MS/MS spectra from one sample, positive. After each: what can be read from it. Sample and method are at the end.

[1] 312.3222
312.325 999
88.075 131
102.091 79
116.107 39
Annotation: C20H42NO+; most likely C20H41NO as [M+H]+. No structure assigned. Confidence 0.73. RT = 1062 s.
Assigned peaks: 312.325: C20H42NO+ (precursor); 116.107: C6H14NO+; 102.091: C5H12NO+; 88.075: C4H10NO+
Candidates for C20H41NO [M+H]+, with the chance of each: 4-hexadecylmorpholine, CCCCCCCCCCCCCCCCN1CCOCC1 0.38; Icosanamide, CCCCCCCCCCCCCCCCCCCC(N)=O 0.06; N-octadecylacetamide, CCCCCCCCCCCCCCCCCCNC(C)=O 0.05; N-hexadecylbutanamide, CCCCCCCCCCCCCCCCNC(=O)CCC 0.04; none of these 0.47

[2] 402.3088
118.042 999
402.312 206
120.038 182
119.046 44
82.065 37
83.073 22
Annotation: Candidate ion formulas, none certain: C24H40N3O2+ (69% of fragment height). RT = 1079 s

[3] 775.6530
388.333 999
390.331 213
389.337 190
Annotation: C46H93Cl2N2O2+; most likely C23H46ClNO as [2M+H]+. No structure assigned. This ion alone may not settle the call. Confidence 0.79. RT = 1089 s.
Assigned peaks: 388.333: C23H47ClNO+

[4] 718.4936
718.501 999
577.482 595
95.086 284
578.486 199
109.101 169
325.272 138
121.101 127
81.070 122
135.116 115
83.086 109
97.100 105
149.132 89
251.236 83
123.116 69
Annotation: Best ion formula, uncertain: C38H73NO9P+. RT = 1112 s.
Assigned peaks: 718.501: C38H73NO9P+ (precursor); 577.482: C36H65O5+; 325.272: C20H37O3+; 251.236: C17H31O+; 149.132: C11H17+; 135.116: C10H15+; 123.116: C9H15+; 121.101: C9H13+; 109.101: C8H13+; 97.100: C7H13+; 95.086: C7H11+; 83.086: C6H11+; 81.070: C6H9+

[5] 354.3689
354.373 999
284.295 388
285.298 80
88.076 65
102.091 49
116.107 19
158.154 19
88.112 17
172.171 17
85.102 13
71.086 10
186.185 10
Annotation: C23H48NO+; most likely C23H47NO as [M+H]+. No structure assigned. Class: Fatty Acyls. Confidence 0.99. RT = 1114 s.
Assigned peaks: 354.373: C23H48NO+ (precursor); 284.295: C18H38NO+ loss of C5H10; 158.154: C9H20NO+; 116.107: C6H14NO+; 102.091: C5H12NO+; 88.112: C5H14N+; 88.076: C4H10NO+
Candidates for C23H47NO [M+H]+, with the chance of each: amylamine-C18:0, CCCCCCCCCCCCCCCCCC(=O)NCCCCC 0.30; N-(3-methylbutyl)octadecanamide, CCCCCCCCCCCCCCCCCC(=O)NCCC(C)C 0.14; CCCCCNC(=O)CCCCCCCCCCCCCCC(C)C (in silico) 0.05; CCCCCCCCCCCCCCCCCC(=O)NCC(C)CC (in silico) 0.04; none of these 0.47

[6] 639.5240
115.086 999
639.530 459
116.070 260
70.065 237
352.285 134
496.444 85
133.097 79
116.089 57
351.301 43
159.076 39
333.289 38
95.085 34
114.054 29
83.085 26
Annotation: C37H71N2O6+; most likely C37H70N2O6 as [M+H]+. No structure assigned. Class: Carboxylic acids and derivatives. Confidence 0.90. RT = 1125 s.
Assigned peaks: 639.530: C37H71N2O6+ (precursor); 352.285: C21H38NO3+; 351.301: C21H39N2O2+; 133.097: C5H13N2O2+; 116.070: C5H10NO2+; 115.086: C5H11N2O+; 70.065: C4H8N+

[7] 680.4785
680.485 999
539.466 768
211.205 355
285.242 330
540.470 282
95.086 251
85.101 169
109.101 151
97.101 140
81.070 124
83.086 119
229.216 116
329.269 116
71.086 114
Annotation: Tentatively the lipid PE 30:0;O (C35H70NO9P, [M+H]+). Confidence 0.94. RT = 1128 s.
Assigned peaks: 680.485: C35H71NO9P+ (precursor); 539.466: C33H63O5+; 329.269: C19H37O4+; 285.242: C17H33O3+; 229.216: C14H29O2+; 211.205: C14H27O+; 109.101: C8H13+; 97.101: C7H13+; 95.086: C7H11+; 85.101: C6H13+; 83.086: C6H11+; 81.070: C6H9+; 71.086: C5H11+

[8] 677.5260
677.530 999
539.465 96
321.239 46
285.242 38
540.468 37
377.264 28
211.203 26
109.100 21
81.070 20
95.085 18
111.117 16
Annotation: Small ions: 111.117 C8H15+, 81.070 C6H9+. RT = 1141 s

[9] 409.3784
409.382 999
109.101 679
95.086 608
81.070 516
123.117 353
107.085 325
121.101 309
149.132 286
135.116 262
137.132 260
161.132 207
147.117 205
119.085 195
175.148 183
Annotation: C30H49+; most likely C30H50O as [M+H-H2O]+. No structure assigned. This scan alone may not settle the call. Confidence 0.77. RT = 1158 s.
Assigned peaks: 409.382: C30H49+ (precursor); 175.148: C13H19+; 161.132: C12H17+; 149.132: C11H17+; 147.117: C11H15+; 137.132: C10H17+; 135.116: C10H15+; 123.117: C9H15+; 121.101: C9H13+; 119.085: C9H11+; 109.101: C8H13+; 107.085: C8H11+; 95.086: C7H11+; 81.070: C6H9+

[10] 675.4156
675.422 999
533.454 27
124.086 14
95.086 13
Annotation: Best ion formula, uncertain: C40H60NaO7+. This scan alone may not settle the call. RT = 1159 s

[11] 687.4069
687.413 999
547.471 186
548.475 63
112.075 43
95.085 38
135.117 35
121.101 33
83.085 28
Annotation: Small ions: 135.117 C10H15+, 121.101 C9H13+, 95.085 C7H11+, 83.085 C6H11+. RT = 1169 s

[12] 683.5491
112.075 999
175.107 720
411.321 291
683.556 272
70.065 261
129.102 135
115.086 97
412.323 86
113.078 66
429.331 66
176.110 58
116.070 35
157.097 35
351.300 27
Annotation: C39H75N2O7+; most likely C39H74N2O7 as [M+H]+. No structure assigned. Class: Carboxylic acids and derivatives. Confidence 0.80. RT = 1172 s.
Assigned peaks: 683.556: C39H75N2O7+ (precursor); 429.331: C23H45N2O5+; 411.321: C23H43N2O4+; 175.107: C7H15N2O3+; 129.102: C6H13N2O+; 115.086: C5H11N2O+; 112.075: C6H10NO+; 70.065: C4H8N+

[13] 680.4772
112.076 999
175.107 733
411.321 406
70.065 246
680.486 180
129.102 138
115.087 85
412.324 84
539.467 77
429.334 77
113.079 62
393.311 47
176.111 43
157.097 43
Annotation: Small ions: 115.087 C5H11N2O+, 112.076 C6H10NO+, 70.065 C4H8N+. Often a marker: 70.065 (proline immonium); isomers are possible. RT = 1172 s

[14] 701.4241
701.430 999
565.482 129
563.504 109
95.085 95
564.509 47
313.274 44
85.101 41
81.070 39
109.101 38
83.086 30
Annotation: Small ions: 109.101 C8H13+, 95.085 C7H11+, 85.101 C6H13+, 81.070 C6H9+. RT = 1184 s

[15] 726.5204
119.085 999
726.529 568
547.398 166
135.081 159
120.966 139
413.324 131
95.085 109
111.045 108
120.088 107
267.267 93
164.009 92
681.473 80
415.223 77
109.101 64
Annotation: Small ions: 135.081 C9H11O+, 119.085 C9H11+, 109.101 C8H13+, 95.085 C7H11+. RT = 1194 s

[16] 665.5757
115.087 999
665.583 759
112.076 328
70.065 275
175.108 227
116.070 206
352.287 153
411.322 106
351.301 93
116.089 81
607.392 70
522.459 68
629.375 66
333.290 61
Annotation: C40H77N2O5+; most likely C40H76N2O5 as [M+H]+. No structure assigned. Class: Carboxylic acids and derivatives. Confidence 0.82. RT = 1233 s.
Assigned peaks: 665.583: C40H77N2O5+ (precursor); 411.322: C23H43N2O4+; 352.287: C24H36N2+•; 351.301: C21H39N2O2+; 333.290: C21H37N2O+; 175.108: C7H15N2O3+; 116.070: C5H10NO2+; 115.087: C5H11N2O+; 112.076: C6H10NO+; 70.065: C4H8N+
Candidates for C40H76N2O5 [M+H]+, with the chance of each: CCCCCCCCCCCCCC(CC(=O)NC(CCCN)C(=O)O)OC(=O)CCCCCCCCCC1CC1CCCCCC 0.18; CCCCCCCCCC=CCCCCCCCC(=O)OC(CCCCCCCC)CCCCCCC(=O)NC(CCCN)C(=O)O 0.09; CCCCCCC=CCCCCCCCC(=O)OC(CCCCCCCCCC)CCCCCCCC(=O)NC(CCCN)C(=O)O 0.06; CCCCCCCCC=CCCCC(CCCCCCCC(=O)NC(CCCN)C(=O)O)OC(=O)CCCCCCCCCCCC 0.06; none of these 0.61

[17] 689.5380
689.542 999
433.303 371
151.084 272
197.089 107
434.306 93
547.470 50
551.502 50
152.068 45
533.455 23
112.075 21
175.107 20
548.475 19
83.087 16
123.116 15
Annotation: C39H74N2NaO6+; most likely C39H74N2O6 as [M+Na]+. No structure assigned. Class: Carboxylic acids and derivatives. Confidence 0.75. RT = 1237 s.
Assigned peaks: 689.542: C39H74N2NaO6+ (precursor); 433.303: C23H42N2NaO4+; 197.089: C7H14N2NaO3+; 175.107: C7H15N2O3+; 152.068: C6H11NNaO2+; 151.084: C6H12N2NaO+; 123.116: C9H15+; 112.075: C6H10NO+

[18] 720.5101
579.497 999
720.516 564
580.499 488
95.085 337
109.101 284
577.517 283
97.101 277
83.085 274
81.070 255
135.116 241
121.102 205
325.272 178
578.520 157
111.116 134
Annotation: Tentatively the lipid PE 33:1;O (C38H74NO9P, [M+H]+). Confidence 0.88. RT = 1241 s.
Assigned peaks: 720.516: C38H75NO9P+ (precursor); 579.497: C36H67O5+; 577.517: C37H69O4+; 325.272: C20H37O3+; 135.116: C10H15+; 121.102: C9H13+; 111.116: C8H15+; 109.101: C8H13+; 97.101: C7H13+; 95.085: C7H11+; 83.085: C6H11+; 81.070: C6H9+

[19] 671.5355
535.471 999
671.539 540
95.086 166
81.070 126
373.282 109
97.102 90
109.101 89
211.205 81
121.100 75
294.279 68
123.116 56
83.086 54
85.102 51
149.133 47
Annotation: Small ions: 123.116 C9H15+, 121.100 C9H13+, 109.101 C8H13+, 97.102 C7H13+, 95.086 C7H11+, 85.102 C6H13+, 83.086 C6H11+, 81.070 C6H9+. RT = 1242 s

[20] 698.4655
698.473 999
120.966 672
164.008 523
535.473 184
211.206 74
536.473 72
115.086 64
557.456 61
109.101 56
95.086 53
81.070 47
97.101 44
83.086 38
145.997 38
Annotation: The ion is C36H70NNaO8P+. Class: Glycerophospholipids. Confidence 0.99. RT = 1247 s.
Assigned peaks: 698.473: C36H70NNaO8P+ (precursor); 535.473: C34H63O4+; 211.206: C14H27O+; 164.008: C2H8NNaO4P+; 145.997: C2H6NNaO3P+; 109.101: C8H13+; 97.101: C7H13+; 95.086: C7H11+; 83.086: C6H11+; 81.070: C6H9+

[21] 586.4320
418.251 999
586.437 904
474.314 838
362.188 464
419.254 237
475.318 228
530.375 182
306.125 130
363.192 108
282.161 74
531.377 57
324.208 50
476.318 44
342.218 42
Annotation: C36H61NO3P+; most likely C36H60NO3P as [M+H]+. No structure assigned. Class: Benzene and substituted derivatives. Confidence 0.83. RT = 1249 s.
Assigned peaks: 586.437: C36H61NO3P+ (precursor); 530.375: C32H53NO3P+ loss of C4H8; 474.314: C28H45NO3P+; 418.251: C24H37NO3P+; 362.188: C20H29NO3P+; 342.218: C18H33NO3P+; 306.125: C16H21NO3P+
Candidates for C36H60NO3P [M+H]+, with the chance of each: CCCCN(CCCC)P(=O)(Oc1ccc(C(C)(C)C)cc1C(C)(C)C)Oc1ccc(C(C)(C)C)cc1C(C)(C)C (in silico) 0.11; CC(C)(C)c1cc(C(C)(C)C)c(OP(N)(=O)Oc2c(C(C)(C)C)cc(C(C)(C)C)cc2C(C)(C)C)c(C(C)(C)C)c1 (in silico) 0.03; none of these 0.86

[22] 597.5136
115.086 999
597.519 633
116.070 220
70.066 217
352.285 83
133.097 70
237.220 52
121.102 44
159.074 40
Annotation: [M+H]+ of C35H68N2O5; a weak lead is 5-amino-2-(9-undecanoyloxynonadecanoylamino)pentanoic acid, CCCCCCCCCCC(=O)OC(CCCCCCCCCC)CCCCCCCC(=O)NC(CCCN)C(=O)O or something close to it. Class: Carboxylic acids and derivatives. Confidence 0.53. RT = 1272 s.
Assigned peaks: 597.519: C35H69N2O5+ (precursor); 352.285: C21H38NO3+; 237.220: C16H29O+; 133.097: C5H13N2O2+; 121.102: C9H13+; 116.070: C5H10NO2+; 115.086: C5H11N2O+; 70.066: C4H8N+

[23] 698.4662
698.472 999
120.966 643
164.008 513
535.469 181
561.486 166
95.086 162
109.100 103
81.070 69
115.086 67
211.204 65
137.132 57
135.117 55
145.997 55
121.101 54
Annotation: The ion is C36H70NNaO8P+. Class: Glycerophospholipids. Confidence 0.99. RT = 1279 s.
Assigned peaks: 698.472: C36H70NNaO8P+ (precursor); 561.486: C34H66NaO4+; 211.204: C14H27O+; 164.008: C2H8NNaO4P+; 145.997: C2H6NNaO3P+; 137.132: C10H17+; 135.117: C10H15+; 121.101: C9H13+; 109.100: C8H13+; 95.086: C7H11+; 81.070: C6H9+

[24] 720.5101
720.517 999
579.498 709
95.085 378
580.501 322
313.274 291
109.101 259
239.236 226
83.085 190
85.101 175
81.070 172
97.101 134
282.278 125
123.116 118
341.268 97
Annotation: Best ion formula, uncertain: C38H75NO9P+. Confidence 0.57. RT = 1288 s.
Assigned peaks: 720.517: C38H75NO9P+ (precursor); 579.498: C36H67O5+; 341.268: C20H37O4+; 313.274: C19H37O3+; 282.278: C18H36NO+; 239.236: C16H31O+; 123.116: C9H15+; 109.101: C8H13+; 97.101: C7H13+; 95.085: C7H11+; 85.101: C6H13+; 83.085: C6H11+; 81.070: C6H9+

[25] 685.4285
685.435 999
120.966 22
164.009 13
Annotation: The ion is C42H63NaO4P+. This ion alone may not settle the call. RT = 1346 s

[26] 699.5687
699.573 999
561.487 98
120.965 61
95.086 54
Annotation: Best ion formula, uncertain: C40H77N2O7+. What was isolated is the M+2 isotope of that ion. Confidence 0.53. RT = 1351 s

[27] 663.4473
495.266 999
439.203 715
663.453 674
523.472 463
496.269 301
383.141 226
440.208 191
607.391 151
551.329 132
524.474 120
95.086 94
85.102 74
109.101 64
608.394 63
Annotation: Likely Tris(2,4-di-tert-butylphenyl)phosphate, CC(C)(C)c1ccc(OP(=O)(Oc2ccc(C(C)(C)C)cc2C(C)(C)C)Oc2ccc(C(C)(C)C)cc2C(C)(C)C)c(C(C)(C)C)c1 (C42H63O4P, [M+H]+). Class: Organic phosphoric acids and derivatives. Confidence 0.80. RT = 1364 s.
Assigned peaks: 663.453: C42H64O4P+ (precursor); 607.391: C38H56O4P+ loss of C4H8; 551.329: C34H48O4P+; 495.266: C30H40O4P+; 439.203: C26H32O4P+; 383.141: C22H24O4P+; 109.101: C8H13+; 95.086: C7H11+; 85.102: C6H13+
Candidates for C42H63O4P [M+H]+, with the chance of each: Tris(2,4-di-tert-butylphenyl)phosphate, CC(C)(C)c1ccc(OP(=O)(Oc2ccc(C(C)(C)C)cc2C(C)(C)C)Oc2ccc(C(C)(C)C)cc2C(C)(C)C)c(C(C)(C)C)c1 0.80; none of these 0.20

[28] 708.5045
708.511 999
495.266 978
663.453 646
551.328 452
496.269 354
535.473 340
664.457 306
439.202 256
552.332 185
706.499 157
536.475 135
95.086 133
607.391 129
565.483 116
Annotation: Precursor loses C2H7N to 663.453. Small ions: 95.086 C7H11+. RT = 1364 s

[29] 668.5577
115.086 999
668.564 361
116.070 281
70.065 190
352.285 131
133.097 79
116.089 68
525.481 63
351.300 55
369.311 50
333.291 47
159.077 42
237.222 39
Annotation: C39H75N2O6+; most likely C39H74N2O6 as [M+H]+. No structure assigned. Class: Carboxylic acids and derivatives. What was isolated is the M+1 isotope of that ion. Confidence 0.80. RT = 1370 s

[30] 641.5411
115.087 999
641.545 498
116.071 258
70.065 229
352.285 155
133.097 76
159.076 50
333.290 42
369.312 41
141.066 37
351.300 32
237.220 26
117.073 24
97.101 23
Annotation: C37H73N2O6+; most likely C37H72N2O6 as [M+H]+. No structure assigned. Class: Carboxylic acids and derivatives. Confidence 0.84. RT = 1372 s.
Assigned peaks: 641.545: C37H73N2O6+ (precursor); 369.312: C21H41N2O3+; 352.285: C21H38NO3+; 333.290: C21H37N2O+; 159.076: C6H11N2O3+; 133.097: C5H13N2O2+; 116.071: C5H10NO2+; 115.087: C5H11N2O+; 70.065: C4H8N+

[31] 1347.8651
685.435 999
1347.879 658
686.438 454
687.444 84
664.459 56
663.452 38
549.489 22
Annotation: Best ion formula, uncertain: C84H126NaO8P2+. This ion alone may not settle the call. Much of the strong signal is not assigned to this ion. RT = 1373 s

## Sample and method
Organism: Burkholderia
Mass spectrometer: impact
This injection: time: 48 h; medium: LB; extract: ethyl acetate
Title: Burkholderia trimethoprim LB
Accession: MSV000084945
